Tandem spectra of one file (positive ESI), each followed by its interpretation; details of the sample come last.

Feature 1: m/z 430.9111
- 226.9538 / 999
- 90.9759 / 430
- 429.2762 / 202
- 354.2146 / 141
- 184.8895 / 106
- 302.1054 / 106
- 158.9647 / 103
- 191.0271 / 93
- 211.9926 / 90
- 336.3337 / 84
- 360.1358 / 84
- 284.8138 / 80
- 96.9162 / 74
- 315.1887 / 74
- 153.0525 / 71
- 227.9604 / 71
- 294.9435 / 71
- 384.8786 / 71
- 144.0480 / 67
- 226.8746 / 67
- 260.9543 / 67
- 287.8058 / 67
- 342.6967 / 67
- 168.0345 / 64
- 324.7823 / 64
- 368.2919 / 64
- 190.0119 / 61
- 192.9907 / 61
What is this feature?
Likely inorganic or metal-containing ion. This scan alone may not settle the call. Retention time: 9.2 min.

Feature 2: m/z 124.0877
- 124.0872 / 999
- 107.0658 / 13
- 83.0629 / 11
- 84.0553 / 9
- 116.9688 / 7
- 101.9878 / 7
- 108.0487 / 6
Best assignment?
Best ion formula, uncertain: C6H10N3+. This scan alone may not settle the call. Retention time: 9.3 min.

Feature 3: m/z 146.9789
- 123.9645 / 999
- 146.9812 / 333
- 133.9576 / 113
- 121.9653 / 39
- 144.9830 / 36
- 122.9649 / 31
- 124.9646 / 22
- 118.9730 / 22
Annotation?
Likely inorganic or metal-containing ion. Retention time: 9.4 min.

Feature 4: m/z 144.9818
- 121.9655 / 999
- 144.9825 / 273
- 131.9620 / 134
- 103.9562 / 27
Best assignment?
Likely inorganic or metal-containing ion. Retention time: 9.4 min.

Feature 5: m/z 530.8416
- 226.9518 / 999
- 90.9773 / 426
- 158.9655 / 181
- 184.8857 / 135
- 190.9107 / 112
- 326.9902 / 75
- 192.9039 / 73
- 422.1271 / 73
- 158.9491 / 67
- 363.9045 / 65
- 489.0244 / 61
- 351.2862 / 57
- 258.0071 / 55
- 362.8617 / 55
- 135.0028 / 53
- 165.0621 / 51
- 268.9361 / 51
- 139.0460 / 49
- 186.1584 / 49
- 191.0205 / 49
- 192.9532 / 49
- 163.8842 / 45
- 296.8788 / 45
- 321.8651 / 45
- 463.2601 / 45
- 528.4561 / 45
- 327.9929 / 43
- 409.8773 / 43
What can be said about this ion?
Likely inorganic or metal-containing ion. This scan alone may not settle the call. Retention time: 9.5 min.

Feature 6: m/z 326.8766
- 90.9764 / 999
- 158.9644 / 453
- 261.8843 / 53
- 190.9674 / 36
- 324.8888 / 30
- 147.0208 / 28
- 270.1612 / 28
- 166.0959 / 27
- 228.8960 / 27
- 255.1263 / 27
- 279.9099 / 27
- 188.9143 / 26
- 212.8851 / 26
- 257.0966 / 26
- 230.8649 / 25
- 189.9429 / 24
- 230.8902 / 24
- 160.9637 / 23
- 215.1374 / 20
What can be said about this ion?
Reads as salt cluster ion (C2H6O6Cl2Na4K+). Retention time: 9.6 min.

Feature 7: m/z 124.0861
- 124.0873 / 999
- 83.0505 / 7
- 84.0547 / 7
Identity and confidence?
Ion formula C6H10N3+; adduct and structure open. This scan alone may not settle the call. Retention time: 9.6 min.

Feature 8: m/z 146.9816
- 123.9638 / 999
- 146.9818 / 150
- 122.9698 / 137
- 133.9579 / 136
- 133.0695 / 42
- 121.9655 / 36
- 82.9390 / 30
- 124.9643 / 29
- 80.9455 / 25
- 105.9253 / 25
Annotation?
Likely inorganic or metal-containing ion. Retention time: 9.6 min.

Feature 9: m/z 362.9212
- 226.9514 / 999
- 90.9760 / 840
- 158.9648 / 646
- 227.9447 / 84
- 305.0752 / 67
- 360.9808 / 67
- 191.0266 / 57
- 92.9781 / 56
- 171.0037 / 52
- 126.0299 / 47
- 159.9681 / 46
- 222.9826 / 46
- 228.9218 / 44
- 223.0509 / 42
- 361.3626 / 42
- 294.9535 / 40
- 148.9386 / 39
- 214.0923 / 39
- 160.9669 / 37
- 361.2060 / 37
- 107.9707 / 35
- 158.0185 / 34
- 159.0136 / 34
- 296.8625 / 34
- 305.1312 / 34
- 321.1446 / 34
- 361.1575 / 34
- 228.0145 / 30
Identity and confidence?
Likely inorganic or metal-containing ion. Retention time: 9.6 min.

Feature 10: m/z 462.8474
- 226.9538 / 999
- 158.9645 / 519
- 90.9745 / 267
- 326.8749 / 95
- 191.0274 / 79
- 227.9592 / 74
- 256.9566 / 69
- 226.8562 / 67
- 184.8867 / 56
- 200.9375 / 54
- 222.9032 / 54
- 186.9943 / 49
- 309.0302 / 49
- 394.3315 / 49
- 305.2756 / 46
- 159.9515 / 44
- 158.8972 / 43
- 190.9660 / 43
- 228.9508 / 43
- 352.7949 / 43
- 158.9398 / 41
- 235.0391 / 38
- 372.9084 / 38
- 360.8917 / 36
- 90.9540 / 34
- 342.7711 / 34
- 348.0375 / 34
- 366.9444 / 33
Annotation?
Likely inorganic or metal-containing ion. Retention time: 9.6 min.

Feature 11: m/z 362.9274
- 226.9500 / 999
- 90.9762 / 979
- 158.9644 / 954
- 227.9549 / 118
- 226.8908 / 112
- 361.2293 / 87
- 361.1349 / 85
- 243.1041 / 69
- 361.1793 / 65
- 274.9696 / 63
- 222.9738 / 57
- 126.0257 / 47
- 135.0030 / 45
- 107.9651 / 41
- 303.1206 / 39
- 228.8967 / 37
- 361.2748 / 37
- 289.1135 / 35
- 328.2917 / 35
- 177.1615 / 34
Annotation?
Likely inorganic or metal-containing ion. Retention time: 9.6 min.

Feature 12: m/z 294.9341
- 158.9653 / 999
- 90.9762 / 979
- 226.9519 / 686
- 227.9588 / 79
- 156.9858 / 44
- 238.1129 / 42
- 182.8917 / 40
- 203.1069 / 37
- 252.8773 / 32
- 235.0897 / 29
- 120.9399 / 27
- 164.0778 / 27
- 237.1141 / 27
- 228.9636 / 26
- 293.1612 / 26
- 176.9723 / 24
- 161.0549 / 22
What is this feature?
Likely inorganic or metal-containing ion. Retention time: 9.7 min.

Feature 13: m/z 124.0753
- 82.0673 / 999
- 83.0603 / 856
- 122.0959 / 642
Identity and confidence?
Best ion formula, uncertain: C7H10NO+. Retention time: 9.7 min.

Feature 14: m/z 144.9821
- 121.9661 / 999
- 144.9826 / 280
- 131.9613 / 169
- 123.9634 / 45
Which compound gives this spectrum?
Likely inorganic or metal-containing ion. Retention time: 9.7 min.

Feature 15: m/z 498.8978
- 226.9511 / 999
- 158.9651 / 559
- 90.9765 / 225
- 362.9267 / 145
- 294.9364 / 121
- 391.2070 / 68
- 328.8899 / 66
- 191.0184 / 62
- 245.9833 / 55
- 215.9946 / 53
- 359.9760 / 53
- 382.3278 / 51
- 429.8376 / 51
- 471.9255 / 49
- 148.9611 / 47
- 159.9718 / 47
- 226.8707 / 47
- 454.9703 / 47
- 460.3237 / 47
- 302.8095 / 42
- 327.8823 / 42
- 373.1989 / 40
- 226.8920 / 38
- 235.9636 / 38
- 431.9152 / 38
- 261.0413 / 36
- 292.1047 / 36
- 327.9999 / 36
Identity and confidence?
Likely inorganic or metal-containing ion. Retention time: 9.8 min.

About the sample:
MS platform: impact
Sample: run type: blank; method: C18 reverse phase, ESI positive, Maxis Impact HD
Dataset: Malawi Legume Study
